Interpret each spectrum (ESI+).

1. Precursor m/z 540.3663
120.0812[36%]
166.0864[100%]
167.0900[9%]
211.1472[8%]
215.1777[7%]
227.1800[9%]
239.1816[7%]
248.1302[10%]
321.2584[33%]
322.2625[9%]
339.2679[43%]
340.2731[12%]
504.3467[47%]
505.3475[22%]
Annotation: Fragment formulas: 504.3467 C33H46NO3+, 339.2679 C24H35O+, 166.0864 C9H12NO2+. [M+H]+ of C33H49NO5, probably Phe-DCA, CC(CCC(=O)NC(Cc1ccccc1)C(=O)O)C1CCC2C3CCC4CC(O)CCC4(C)C3CC(O)C12C. Class: Steroids and steroid derivatives. Elutes at 383 s.
Chance of each structure for C33H49NO5 [M+H]+: Phe-DCA, CC(CCC(=O)NC(Cc1ccccc1)C(=O)O)C1CCC2C3CCC4CC(O)CCC4(C)C3CC(O)C12C 0.72 | Phenylalanine conjugated chenodeoxycholic acid, CC(CCC(=O)NC(Cc1ccccc1)C(=O)O)C1CCC2C3C(O)CC4CC(O)CCC4(C)C3CCC12C 0.04 | none of these 0.24

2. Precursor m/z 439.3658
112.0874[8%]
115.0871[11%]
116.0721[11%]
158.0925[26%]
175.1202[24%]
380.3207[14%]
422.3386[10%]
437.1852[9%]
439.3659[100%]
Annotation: Losses from the precursor: NH3 to 422.3386. Assigned ions: 422.3386 C24H44N3O3+, 158.0925 C6H12N3O2+, 115.0871 C5H11N2O+, 112.0874 C5H10N3+. A weak lead: FA 18:1 amide of arginine, C24H46N4O3, [M+H]+. Elutes at 388 s.

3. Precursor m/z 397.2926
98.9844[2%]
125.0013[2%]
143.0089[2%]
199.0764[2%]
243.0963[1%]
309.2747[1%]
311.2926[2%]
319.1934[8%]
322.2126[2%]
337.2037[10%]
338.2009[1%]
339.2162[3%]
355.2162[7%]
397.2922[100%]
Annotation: Losses from the precursor: C3H2O3 to 311.2926. Composition C21H42NaO5+; not identified further. Another ion of the same compound would help confirm this. Elutes at 412 s.

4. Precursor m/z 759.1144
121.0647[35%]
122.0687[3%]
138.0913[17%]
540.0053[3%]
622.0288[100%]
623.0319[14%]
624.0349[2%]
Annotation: Fragments with one fitting formula: 138.0913 C8H12NO+, 121.0647 C8H9O+. No confident formula. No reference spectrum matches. Elutes at 23 s.

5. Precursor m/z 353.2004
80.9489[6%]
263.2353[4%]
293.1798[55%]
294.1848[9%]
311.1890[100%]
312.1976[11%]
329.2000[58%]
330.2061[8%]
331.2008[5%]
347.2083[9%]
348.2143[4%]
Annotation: Losses from the precursor: C2H2O to 311.1890, C2H4O2 to 293.1798. Tentative formulas, best first: C17H29N4O2S+ (score 0.29, explains 66%). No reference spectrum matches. Elutes at 392 s.

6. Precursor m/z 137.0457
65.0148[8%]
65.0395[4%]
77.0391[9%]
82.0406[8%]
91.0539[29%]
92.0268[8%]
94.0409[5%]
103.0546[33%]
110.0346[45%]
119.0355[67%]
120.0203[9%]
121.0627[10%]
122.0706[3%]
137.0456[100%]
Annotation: Losses from the precursor: NH3 to 120.0203, H2O to 119.0355, HCN to 110.0346. [M+H]+ of C5H4N4O, probably Hypoxanthine, Oc1ncnc2nc[nH]c12. Elutes at 20 s.
Chance of each structure for C5H4N4O [M+H]+: Hypoxanthine, Oc1ncnc2nc[nH]c12 0.81 | Allopurinol, Oc1ncnc2n[nH]cc12 0.05 | none of these 0.14

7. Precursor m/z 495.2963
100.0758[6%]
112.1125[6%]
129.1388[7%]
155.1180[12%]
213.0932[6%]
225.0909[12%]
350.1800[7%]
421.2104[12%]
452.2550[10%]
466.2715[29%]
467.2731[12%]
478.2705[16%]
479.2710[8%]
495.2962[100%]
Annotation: Losses from the precursor: NH3 to 478.2705. Likely formula C28H38N4O4 ([M+H]+, ion C28H39N4O4+). Class: Macrolactams. Elutes at 181 s.
Chance of each structure for C28H38N4O4 [M+H]+: O=C1CC2NCCCNCCCCN(CCCN1)C(=O)CCc1ccc(O)c(c1)Oc1ccc2cc1 (in silico) 0.17 | none of these 0.83

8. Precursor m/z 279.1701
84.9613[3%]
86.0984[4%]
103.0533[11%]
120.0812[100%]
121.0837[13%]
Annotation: [M+H]+ of C15H22N2O3; probably H-Ile-Phe, CCC(C)C(N)C(=O)NC(Cc1ccccc1)C(=O)O or a near isomer. Class: Carboxylic acids and derivatives. A better scan would help confirm this. Elutes at 191 s.
Chance of each structure for C15H22N2O3 [M+H]+: H-Phe-Leu-OH, CC(C)CC(NC(=O)C(N)Cc1ccccc1)C(=O)O 0.11 | H-Ile-Phe, CCC(C)C(N)C(=O)NC(Cc1ccccc1)C(=O)O 0.04 | Phenylalanylisoleucine, CCC(C)C(NC(=O)C(N)Cc1ccccc1)C(=O)O 0.04 | none of these 0.81

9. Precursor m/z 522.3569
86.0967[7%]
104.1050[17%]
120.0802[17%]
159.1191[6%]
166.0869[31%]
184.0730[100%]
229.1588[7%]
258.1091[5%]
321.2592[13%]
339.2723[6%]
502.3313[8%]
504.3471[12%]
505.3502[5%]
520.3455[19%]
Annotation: Losses from the precursor: H2O to 504.3471. Composition C26H53NO7P+; not identified further. Class: Glycerophospholipids. A better scan would help confirm this. Elutes at 385 s.

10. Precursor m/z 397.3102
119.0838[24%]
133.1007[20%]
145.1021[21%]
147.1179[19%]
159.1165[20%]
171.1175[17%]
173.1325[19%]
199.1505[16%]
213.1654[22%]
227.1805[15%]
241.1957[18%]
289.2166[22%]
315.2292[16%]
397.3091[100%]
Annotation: Composition C27H41O2+; not identified further. A better scan would help confirm this. Elutes at 372 s.

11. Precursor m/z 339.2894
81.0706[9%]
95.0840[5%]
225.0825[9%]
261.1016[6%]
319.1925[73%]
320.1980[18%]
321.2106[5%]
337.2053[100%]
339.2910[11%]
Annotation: Composition C21H39O3+; not identified further. May be an in-source fragment. Much of the strong signal is not assigned to this ion. Elutes at 412 s.

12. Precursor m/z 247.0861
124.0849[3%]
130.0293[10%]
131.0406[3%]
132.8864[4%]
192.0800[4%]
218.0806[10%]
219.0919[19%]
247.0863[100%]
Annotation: Losses from the precursor: CO to 219.0919. Main product ions: 219.0919 C15H11N2+, 192.0800 C14H10N+. Tentative composition C16H11N2O+. Elutes at 307 s.

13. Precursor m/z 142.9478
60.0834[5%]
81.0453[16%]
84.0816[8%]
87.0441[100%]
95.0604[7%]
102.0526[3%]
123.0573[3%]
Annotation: No confident formula. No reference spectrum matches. Elutes at 15 s.

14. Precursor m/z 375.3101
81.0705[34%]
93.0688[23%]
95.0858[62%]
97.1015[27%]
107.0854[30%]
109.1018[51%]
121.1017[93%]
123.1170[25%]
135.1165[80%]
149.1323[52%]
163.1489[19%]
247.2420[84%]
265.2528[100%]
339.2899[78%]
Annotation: Losses from the precursor: 2 H2O to 339.2899. Probably MG 18:0;O, C21H42O5, as [M+H]+. Elutes at 411 s.

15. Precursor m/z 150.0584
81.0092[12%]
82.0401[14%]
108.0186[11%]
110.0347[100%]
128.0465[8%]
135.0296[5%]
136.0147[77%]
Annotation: Tentative composition C5H12NO2S+. Much of the strong signal is not assigned to this ion. Elutes at 21 s.

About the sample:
Organism: Acinonyx jubatus
Instrument: maXis
Material: feces
Treatment: diet transition phase 2
Extract: 50% methanol
Method: C18 UHPLC, maXis Q-TOF, positive mode
Title: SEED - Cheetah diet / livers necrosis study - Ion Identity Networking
